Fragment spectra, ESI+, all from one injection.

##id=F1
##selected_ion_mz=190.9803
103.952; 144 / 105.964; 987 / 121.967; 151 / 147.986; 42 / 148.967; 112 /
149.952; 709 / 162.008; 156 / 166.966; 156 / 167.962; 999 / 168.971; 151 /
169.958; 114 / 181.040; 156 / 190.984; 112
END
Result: Likely inorganic or metal-containing ion. RT 48 s.

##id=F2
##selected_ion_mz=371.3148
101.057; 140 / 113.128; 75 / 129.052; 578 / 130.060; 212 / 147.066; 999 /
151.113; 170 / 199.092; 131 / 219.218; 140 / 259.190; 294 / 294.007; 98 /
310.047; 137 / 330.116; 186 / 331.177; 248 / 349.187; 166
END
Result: Composition C22H43O4+; not identified further. Some main peaks are unassigned, so the spectrum may be mixed. RT 59 s.

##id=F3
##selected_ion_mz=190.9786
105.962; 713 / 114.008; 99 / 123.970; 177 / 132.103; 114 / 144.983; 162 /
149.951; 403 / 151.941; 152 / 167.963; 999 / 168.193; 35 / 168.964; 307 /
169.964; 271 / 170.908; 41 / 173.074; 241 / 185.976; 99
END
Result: Likely inorganic or metal-containing ion. RT 82 s.

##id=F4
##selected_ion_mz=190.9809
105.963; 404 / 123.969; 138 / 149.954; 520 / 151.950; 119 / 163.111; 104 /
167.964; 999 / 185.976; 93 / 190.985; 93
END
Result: Likely inorganic or metal-containing ion. RT 155 s.

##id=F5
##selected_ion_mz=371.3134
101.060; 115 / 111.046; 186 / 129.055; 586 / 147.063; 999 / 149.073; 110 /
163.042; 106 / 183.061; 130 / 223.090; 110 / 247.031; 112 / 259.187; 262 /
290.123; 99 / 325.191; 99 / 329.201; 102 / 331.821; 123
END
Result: Ion formula probably C22H43O4+. Some main peaks are unassigned, so the spectrum may be mixed. RT 162 s.

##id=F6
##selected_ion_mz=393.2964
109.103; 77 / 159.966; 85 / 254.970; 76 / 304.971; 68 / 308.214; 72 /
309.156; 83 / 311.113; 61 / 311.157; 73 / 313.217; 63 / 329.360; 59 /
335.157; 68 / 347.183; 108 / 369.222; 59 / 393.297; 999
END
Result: Ion formula probably C22H42NaO4+. Another ion of the same compound would help confirm this. RT 166 s.

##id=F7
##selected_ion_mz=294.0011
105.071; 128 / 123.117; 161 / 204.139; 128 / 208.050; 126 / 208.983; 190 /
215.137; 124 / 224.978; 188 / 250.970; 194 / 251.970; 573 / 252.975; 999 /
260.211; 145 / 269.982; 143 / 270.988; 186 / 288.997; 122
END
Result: Likely inorganic or metal-containing ion. This scan alone may not settle the call. RT 232 s.

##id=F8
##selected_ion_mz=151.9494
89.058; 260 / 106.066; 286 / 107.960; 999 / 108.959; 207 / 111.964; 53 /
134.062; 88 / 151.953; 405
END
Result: Mass differences fit CO2 to 107.960. No formula scored well. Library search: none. RT 234 s.

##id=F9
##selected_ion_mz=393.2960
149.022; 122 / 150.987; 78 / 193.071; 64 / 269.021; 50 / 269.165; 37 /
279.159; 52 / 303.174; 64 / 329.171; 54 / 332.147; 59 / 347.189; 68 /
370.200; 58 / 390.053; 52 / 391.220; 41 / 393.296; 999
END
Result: Composition C22H42NaO4+; not identified further. Another ion of the same compound would help confirm this. RT 236 s.

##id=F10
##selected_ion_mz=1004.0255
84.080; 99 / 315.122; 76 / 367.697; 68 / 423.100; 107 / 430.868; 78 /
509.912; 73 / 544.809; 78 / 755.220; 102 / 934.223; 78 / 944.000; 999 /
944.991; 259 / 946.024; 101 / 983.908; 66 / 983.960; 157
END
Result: Mass differences fit C2H4O2 to 944.000. No formula scored well. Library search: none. RT 243 s.

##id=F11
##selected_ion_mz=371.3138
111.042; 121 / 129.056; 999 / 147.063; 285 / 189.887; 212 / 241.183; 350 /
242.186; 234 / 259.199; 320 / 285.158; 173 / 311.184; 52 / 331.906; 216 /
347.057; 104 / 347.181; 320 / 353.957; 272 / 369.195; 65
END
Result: Composition C22H43O4+; not identified further. Some main peaks are unassigned, so the spectrum may be mixed. RT 303 s.

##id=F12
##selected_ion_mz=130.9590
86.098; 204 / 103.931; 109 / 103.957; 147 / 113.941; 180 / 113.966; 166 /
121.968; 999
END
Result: Likely inorganic or metal-containing ion. RT 312 s.

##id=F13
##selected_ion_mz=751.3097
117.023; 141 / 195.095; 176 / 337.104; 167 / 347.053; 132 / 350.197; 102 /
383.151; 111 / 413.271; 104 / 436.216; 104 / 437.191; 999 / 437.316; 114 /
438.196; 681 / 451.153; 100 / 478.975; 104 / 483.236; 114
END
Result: Ranked ion formulas (unconfirmed): C40H51N2O8S2+ 0.14. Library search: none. RT 315 s.

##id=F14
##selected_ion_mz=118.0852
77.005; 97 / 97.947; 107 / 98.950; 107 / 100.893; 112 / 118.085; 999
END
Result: Ion formula probably C5H12NO2+. RT 368 s.

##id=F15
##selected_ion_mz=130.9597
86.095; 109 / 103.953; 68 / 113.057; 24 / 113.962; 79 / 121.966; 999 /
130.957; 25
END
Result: Likely inorganic or metal-containing ion. RT 391 s.

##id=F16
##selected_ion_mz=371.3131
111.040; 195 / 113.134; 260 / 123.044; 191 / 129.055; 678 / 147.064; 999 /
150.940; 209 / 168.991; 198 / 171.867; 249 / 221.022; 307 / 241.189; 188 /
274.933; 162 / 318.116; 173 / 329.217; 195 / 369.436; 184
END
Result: Ion formula probably C22H43O4+. RT 400 s.

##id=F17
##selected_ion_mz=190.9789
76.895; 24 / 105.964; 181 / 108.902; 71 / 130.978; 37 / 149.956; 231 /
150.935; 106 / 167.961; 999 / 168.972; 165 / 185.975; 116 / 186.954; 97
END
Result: Likely inorganic or metal-containing ion. RT 430 s.

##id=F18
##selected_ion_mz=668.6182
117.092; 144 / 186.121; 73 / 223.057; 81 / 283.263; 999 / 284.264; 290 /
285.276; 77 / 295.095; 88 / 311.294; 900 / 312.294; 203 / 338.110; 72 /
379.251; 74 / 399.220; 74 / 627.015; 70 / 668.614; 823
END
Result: Ion formula probably C41H82NO5+. This scan alone may not settle the call. RT 480 s.
Assigned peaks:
283.263: C18H35O2+
311.294: C20H39O2+
668.614: C41H82NO5+ precursor

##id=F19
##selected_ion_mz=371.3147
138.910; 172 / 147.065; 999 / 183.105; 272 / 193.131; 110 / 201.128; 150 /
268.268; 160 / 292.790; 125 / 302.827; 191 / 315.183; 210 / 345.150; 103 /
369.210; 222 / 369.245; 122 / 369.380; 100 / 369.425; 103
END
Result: Ion formula probably C22H43O4+. Some main peaks are unassigned, so the spectrum may be mixed. RT 483 s.

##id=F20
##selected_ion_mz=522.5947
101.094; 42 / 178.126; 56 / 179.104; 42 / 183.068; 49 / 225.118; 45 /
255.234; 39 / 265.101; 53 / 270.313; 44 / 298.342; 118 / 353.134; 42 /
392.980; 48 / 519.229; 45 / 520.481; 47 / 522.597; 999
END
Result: Ion formula probably C36H76N+. RT 520 s.

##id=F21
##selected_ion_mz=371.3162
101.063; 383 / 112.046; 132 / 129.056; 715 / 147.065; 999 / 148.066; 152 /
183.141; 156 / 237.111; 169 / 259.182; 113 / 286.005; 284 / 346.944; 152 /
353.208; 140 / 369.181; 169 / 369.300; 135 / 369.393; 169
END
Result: Ion formula probably C22H43O4+. Some main peaks are unassigned, so the spectrum may be mixed. RT 542 s.

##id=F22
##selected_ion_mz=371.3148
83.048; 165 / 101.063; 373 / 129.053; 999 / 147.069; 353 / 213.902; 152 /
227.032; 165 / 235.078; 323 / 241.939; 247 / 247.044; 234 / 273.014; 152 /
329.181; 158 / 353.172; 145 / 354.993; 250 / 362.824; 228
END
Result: Ion formula probably C22H43O4+. Some main peaks are unassigned, so the spectrum may be mixed. RT 609 s.

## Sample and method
Instrument: maXis
Run type: blank
Study: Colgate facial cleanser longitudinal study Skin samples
